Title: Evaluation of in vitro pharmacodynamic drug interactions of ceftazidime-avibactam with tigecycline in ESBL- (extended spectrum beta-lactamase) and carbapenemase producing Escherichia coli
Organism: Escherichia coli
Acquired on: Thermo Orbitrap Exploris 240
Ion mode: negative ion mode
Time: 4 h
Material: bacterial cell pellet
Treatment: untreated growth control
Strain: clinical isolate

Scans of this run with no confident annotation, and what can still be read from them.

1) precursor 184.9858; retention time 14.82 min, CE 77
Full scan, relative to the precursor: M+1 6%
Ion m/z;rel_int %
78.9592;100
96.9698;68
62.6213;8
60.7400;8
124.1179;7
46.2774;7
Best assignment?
Tentatively 3-phosphoglyceric acid, O=C(O)C(O)COP(=O)(O)O or a related isomer (C3H7O7P, [M-H]-).
Peak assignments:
- m/z 96.9698 H2O4P- (loss of C3H4O3)
- m/z 78.9592 O3P- (loss of C3H6O4)
Ranked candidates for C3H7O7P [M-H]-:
- 3-phosphoglyceric acid, O=C(O)C(O)COP(=O)(O)O: 48%
- 2-phosphoglyceric acid, O=C(O)C(CO)OP(=O)(O)O: 24%
- (3-hydroperoxy-2-oxopropyl) dihydrogen phosphate, O=C(COO)COP(=O)(O)O: 5%
- other: 23%

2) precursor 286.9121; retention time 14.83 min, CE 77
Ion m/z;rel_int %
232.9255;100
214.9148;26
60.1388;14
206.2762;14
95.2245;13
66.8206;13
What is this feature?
Likely inorganic or metal-containing ion. A better scan would help confirm this.

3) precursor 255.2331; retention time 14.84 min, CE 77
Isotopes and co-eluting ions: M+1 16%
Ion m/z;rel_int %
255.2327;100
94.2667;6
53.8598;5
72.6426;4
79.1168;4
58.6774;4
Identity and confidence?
Ion formula probably C16H31O2-. A better scan would help confirm this.

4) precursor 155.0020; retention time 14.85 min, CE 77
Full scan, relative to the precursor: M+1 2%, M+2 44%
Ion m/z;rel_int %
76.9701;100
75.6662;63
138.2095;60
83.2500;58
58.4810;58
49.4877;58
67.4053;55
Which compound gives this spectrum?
Ion formula probably C3H7O5S-. A better scan would help confirm this.

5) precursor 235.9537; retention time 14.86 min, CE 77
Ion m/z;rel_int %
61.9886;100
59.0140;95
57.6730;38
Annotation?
Likely inorganic or metal-containing ion. A better scan would help confirm this.

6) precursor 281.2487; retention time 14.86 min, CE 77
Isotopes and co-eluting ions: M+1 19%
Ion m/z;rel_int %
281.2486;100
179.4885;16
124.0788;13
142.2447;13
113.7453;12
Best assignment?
The ion is C18H33O2-. A better scan would help confirm this.

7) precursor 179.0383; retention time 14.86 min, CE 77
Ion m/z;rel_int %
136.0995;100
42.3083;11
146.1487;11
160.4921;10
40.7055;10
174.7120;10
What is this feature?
Ion formula probably C6H11O4S-. Another ion of the same compound would help confirm this. Much of the strong signal is not assigned to this ion. The spectrum may be mixed.

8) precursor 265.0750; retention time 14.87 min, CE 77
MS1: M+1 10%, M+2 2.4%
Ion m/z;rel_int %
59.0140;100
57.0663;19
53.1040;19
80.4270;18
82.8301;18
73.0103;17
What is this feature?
Ion formula probably C10H17O6S-.
Peak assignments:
- m/z 59.0140 C2H3O2-
Ranked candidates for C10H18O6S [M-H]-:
- CC1C(SCCC(=O)O)OC(CO)C(O)C1O: 12%
- other: 88%

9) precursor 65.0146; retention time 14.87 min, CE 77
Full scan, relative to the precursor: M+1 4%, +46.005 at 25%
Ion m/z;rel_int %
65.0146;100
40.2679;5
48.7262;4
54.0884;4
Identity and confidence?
Ion formula probably C3HN2-. A better scan would help confirm this.

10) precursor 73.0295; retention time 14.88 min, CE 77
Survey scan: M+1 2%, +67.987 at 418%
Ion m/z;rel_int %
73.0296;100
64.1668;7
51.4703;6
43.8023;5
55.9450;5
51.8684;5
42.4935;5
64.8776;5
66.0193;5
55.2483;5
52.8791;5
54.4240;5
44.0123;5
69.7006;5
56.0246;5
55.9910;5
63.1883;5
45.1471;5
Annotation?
Ion formula probably C3H5O2-.

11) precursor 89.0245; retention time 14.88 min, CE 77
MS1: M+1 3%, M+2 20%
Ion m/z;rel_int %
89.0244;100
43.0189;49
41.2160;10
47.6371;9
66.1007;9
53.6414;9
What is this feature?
The ion is C3H5O3-. A better scan would help confirm this.
Peak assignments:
- m/z 89.0244 precursor
- m/z 43.0189 C2H3O- (loss of CH2O2)

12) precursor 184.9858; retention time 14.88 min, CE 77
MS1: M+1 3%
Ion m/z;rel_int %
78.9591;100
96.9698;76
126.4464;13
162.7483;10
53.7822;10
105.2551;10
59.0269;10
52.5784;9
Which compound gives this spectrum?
Likely formula C3H7O7P ([M-H]-, ion C3H6O7P-).
Peak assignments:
- m/z 96.9698 H2O4P- (loss of C3H4O3)
- m/z 78.9591 O3P- (loss of C3H6O4)
Ranked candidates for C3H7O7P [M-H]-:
- 3-phosphoglyceric acid, O=C(O)C(O)COP(=O)(O)O: 21%
- 2-phosphoglyceric acid, O=C(O)C(CO)OP(=O)(O)O: 11%
- other: 68%

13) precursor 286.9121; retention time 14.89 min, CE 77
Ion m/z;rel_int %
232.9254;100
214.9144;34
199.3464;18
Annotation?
Likely inorganic or metal-containing ion. A better scan would help confirm this.

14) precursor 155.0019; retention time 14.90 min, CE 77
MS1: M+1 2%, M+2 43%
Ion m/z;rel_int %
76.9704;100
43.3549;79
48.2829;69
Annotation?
Ion formula probably C3H7O5S-. A better scan would help confirm this.

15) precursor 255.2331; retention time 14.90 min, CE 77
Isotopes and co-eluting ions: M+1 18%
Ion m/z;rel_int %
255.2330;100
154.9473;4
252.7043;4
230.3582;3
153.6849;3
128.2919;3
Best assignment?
The ion is C16H31O2-. A better scan would help confirm this.

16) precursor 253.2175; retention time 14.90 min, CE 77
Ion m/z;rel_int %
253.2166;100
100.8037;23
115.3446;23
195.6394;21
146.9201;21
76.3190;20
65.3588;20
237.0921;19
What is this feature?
The ion is C16H29O2-. A better scan would help confirm this. Much of the strong signal is not assigned to this ion. The spectrum may be mixed.

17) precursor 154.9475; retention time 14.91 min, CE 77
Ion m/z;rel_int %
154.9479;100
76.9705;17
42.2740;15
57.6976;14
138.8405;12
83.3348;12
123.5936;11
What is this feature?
Ion formula probably C2H3O4S2-. A better scan would help confirm this. The spectrum may be mixed.

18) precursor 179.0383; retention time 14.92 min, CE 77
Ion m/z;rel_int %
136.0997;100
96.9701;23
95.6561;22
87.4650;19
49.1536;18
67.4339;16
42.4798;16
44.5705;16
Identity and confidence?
Ion formula probably C6H11O4S-. Another ion of the same compound would help confirm this. Much of the strong signal is not assigned to this ion. The spectrum may be mixed.

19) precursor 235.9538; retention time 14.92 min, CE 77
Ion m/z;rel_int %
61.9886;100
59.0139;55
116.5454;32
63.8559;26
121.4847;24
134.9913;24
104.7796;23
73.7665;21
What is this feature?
Likely inorganic or metal-containing ion. A better scan would help confirm this.

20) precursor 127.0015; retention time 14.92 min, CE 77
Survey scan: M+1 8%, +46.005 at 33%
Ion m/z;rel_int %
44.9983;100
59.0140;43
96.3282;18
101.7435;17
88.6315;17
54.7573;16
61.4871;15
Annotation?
Reads as salt cluster ion (C3H4O4Na-).

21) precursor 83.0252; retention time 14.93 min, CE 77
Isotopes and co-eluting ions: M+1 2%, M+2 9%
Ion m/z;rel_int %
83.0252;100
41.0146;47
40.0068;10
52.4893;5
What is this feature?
Likely formula C3H4N2O ([M-H]-, ion C3H3N2O-).
Ranked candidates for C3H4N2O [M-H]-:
- N-cyanoacetamide, CC(=O)NC#N: 45%
- other: 55%

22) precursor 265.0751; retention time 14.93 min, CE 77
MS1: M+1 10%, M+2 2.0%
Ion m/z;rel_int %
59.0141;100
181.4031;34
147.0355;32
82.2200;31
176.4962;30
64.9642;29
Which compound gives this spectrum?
Ion formula probably C10H17O6S-. A better scan would help confirm this. Much of the strong signal is not assigned to this ion.

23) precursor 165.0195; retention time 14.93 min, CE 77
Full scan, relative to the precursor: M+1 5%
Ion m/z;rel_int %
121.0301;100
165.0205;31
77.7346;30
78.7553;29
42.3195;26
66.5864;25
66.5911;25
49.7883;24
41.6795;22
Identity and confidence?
The ion is C8H5O4-. A better scan would help confirm this. Much of the strong signal is not assigned to this ion.

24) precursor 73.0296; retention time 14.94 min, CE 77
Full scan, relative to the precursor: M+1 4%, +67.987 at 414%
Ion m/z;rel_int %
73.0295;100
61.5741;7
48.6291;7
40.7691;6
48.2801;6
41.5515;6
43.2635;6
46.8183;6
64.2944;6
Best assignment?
The ion is C3H5O2-. A better scan would help confirm this.

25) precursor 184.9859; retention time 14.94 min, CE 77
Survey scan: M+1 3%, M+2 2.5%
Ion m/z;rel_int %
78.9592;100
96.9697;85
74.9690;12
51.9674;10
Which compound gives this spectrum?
Tentatively 2-phosphoglyceric acid, O=C(O)C(CO)OP(=O)(O)O or a related isomer (C3H7O7P, [M-H]-).
Peak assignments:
- m/z 96.9697 H2O4P- (loss of C3H4O3)
- m/z 78.9592 O3P- (loss of C3H6O4)
Ranked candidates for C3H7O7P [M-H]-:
- 3-phosphoglyceric acid, O=C(O)C(O)COP(=O)(O)O: 30%
- 2-phosphoglyceric acid, O=C(O)C(CO)OP(=O)(O)O: 30%
- other: 40%
